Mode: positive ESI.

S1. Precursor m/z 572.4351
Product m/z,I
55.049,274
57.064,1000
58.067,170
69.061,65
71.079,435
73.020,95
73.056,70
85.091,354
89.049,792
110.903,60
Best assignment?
The ion is C28H62NO10+. This scan alone may not settle the call. Some main peaks are unassigned, so the spectrum may be mixed. Retention time: 2.3 min.

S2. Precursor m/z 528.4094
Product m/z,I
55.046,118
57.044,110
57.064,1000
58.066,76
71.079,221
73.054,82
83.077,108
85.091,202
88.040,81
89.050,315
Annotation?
Best ion formula, uncertain: C26H58NO9+. This scan alone may not settle the call. Some main peaks are unassigned, so the spectrum may be mixed. Retention time: 2.3 min.

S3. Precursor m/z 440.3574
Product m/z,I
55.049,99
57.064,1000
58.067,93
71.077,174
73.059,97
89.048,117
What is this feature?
Best ion formula, uncertain: C22H50NO7+. This scan alone may not settle the call. Some main peaks are unassigned, so the spectrum may be mixed. Retention time: 2.3 min.

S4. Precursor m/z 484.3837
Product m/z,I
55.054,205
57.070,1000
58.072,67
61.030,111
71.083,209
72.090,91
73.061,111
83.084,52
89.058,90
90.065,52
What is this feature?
Likely formula C24H50O8 ([M+NH4]+, ion C24H54NO8+). This scan alone may not settle the call. Estimated probability 0.89. Retention time: 2.3 min.
Structure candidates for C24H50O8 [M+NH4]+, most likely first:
  CCCCCCCCCCOCCOCCOCCOCCOCCOCCOCCO 39%
  not listed 61%
Fragment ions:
  m/z 55.054 C4H7+
  m/z 57.070 C4H9+
  m/z 61.030 C2H5O2+
  m/z 83.084 C6H11+
  m/z 89.058 C4H9O2+

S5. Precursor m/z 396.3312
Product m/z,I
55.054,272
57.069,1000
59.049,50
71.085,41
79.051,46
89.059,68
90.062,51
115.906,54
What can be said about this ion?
Best ion formula, uncertain: C20H46NO6+. Estimated probability 0.68. Retention time: 2.3 min.
Structure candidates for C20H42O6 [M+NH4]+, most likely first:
  2-[2-[2-[2-(2-decoxyethoxy)ethoxy]ethoxy]ethoxy]ethanol, CCCCCCCCCCOCCOCCOCCOCCOCCO 16%
  CCCCC(CC)CCCOCCOCCOCCOCCOCCO 6%
  CCCCCCC(C)CCOCCOCCOCCOCCOCCO 4%
  not listed 74%
Fragment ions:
  m/z 55.054 C4H7+
  m/z 57.069 C4H9+
  m/z 59.049 C3H7O+
  m/z 71.085 C5H11+
  m/z 89.059 C4H9O2+

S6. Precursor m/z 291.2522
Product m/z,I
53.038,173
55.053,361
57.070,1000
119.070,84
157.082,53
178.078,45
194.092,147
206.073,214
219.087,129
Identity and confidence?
Best ion formula, uncertain: C16H35O4+. Estimated probability 0.72. Retention time: 2.4 min.
Fragment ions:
  m/z 53.038 C4H5+
  m/z 55.053 C4H7+
  m/z 57.070 C4H9+
  m/z 119.070 C5H11O3+ (C11H24O lost)

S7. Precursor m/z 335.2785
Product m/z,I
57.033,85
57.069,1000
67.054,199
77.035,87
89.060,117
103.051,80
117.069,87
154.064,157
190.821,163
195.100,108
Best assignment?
Likely formula C18H38O5 ([M+H]+, ion C18H39O5+). Estimated probability 0.73. Retention time: 2.4 min.
Fragment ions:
  m/z 57.033 C3H5O+
  m/z 57.069 C4H9+
  m/z 67.054 C5H7+
  m/z 117.069 C9H9+

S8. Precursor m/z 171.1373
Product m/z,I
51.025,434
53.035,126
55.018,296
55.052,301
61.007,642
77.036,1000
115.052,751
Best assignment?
Best ion formula, uncertain: C10H19O2+. Some main peaks are unassigned, so the spectrum may be mixed. Retention time: 2.4 min.

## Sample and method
Organism: Antarctic bacteria
Acquired on: Agilent QTOF
This injection: medium: ES; treatment: sodium nitroprusside (SNP)
Project: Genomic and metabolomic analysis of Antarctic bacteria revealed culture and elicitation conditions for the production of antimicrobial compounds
